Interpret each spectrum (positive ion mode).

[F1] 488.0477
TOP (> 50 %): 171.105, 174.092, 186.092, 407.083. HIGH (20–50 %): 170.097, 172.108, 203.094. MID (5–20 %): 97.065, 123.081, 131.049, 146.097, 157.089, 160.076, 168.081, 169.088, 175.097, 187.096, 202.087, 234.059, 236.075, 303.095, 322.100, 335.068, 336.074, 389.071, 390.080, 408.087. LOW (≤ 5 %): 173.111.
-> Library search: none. No confident formula. Small ions: 146.097 C10H12N+, 123.081 C8H11O+, 97.065 C6H9O+. Elutes at 15.9 min.

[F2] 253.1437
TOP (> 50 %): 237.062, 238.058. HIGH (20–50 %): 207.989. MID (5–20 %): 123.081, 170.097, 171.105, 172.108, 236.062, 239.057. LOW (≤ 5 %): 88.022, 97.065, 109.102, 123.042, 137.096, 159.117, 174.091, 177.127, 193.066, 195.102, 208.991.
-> Best ion formula, uncertain: C14H21O4+. The call may need more than this one scan. Elutes at 15.9 min.

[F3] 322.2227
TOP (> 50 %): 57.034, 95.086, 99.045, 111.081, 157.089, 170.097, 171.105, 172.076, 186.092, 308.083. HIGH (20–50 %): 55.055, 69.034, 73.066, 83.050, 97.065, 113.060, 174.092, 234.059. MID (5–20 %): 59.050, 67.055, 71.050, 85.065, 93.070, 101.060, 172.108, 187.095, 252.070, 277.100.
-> Ion C15H32NO6+, likely [M+H]+ of C15H31NO6; structure open. This scan alone may not settle the call. (p = 0.79). Elutes at 15.9 min.
Structure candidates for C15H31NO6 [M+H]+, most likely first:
- CCCCCCOCCOCCOCCOCCOC(N)=O (in silico) 0.16
- none of these 0.84
Assigned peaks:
- 55.055 C4H7+
- 57.034 C3H5O+
- 59.050 C3H7O+
- 67.055 C5H7+
- 69.034 C4H5O+
- 71.050 C4H7O+
- 73.066 C4H9O+
- 83.050 C5H7O+
- 85.065 C5H9O+
- 93.070 C7H9+
- 95.086 C7H11+
- 97.065 C6H9O+
- 99.045 C5H7O2+
- 101.060 C5H9O2+
- 111.081 C7H11O+
- 113.060 C6H9O2+
- 157.089 C11H11N+•

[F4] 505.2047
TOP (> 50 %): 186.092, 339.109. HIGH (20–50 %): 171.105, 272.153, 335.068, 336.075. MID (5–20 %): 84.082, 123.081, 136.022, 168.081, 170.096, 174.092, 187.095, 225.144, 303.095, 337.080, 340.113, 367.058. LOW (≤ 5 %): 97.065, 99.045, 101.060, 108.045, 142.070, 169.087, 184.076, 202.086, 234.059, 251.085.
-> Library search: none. No confident formula. Small ions: 123.081 C8H11O+, 84.082 C5H10N+. Elutes at 15.9 min.

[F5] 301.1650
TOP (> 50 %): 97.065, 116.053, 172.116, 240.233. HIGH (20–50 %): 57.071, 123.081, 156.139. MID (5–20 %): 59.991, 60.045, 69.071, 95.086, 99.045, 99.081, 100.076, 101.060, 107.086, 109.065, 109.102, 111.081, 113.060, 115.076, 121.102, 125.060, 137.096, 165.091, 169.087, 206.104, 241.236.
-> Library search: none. No confident formula. Small ions: 125.060 C7H9O2+, 123.081 C8H11O+, 121.102 C9H13+, 113.060 C6H9O2+, 111.081 C7H11O+, 109.102 C8H13+, 109.065 C7H9O+, 107.086 C8H11+, 101.060 C5H9O2+, 100.076 C5H10NO+, 99.081 C6H11O+, 99.045 C5H7O2+, 97.065 C6H9O+, 95.086 C7H11+, 69.071 C5H9+, 60.045 C2H6NO+, 57.071 C4H9+. Elutes at 15.9 min.

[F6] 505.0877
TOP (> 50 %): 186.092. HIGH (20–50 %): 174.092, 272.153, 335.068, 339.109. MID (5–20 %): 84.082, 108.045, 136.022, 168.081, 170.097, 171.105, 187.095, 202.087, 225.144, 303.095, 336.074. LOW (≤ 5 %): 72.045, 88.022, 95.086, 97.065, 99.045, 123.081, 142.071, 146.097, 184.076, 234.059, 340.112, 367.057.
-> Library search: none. No confident formula. Small ions: 108.045 C6H6NO+, 84.082 C5H10N+. Elutes at 15.9 min.

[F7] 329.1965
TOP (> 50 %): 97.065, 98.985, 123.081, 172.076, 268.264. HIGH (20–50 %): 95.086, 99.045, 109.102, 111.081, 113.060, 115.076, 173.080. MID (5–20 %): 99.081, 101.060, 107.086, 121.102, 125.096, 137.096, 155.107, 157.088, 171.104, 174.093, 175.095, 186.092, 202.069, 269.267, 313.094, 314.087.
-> Best ion formula, uncertain: C17H29O6+. Elutes at 15.9 min.

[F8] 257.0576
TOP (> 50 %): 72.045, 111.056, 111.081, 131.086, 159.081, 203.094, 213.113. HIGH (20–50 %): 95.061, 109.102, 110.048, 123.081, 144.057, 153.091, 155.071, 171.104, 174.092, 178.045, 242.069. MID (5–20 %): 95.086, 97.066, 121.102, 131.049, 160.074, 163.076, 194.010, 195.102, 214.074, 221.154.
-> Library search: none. No confident formula. Neutral losses: H3PO4 to 159.081. Small ions: 131.086 C10H11+, 123.081 C8H11O+, 121.102 C9H13+, 111.081 C7H11O+, 111.056 C5H7N2O+, 109.102 C8H13+, 97.066 C6H9O+, 95.086 C7H11+, 72.045 C3H6NO+. Elutes at 15.9 min.

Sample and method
Source given for the study: environmental samples
This injection: method: amino acid targeted analysis; material: fracking fluid
Dataset: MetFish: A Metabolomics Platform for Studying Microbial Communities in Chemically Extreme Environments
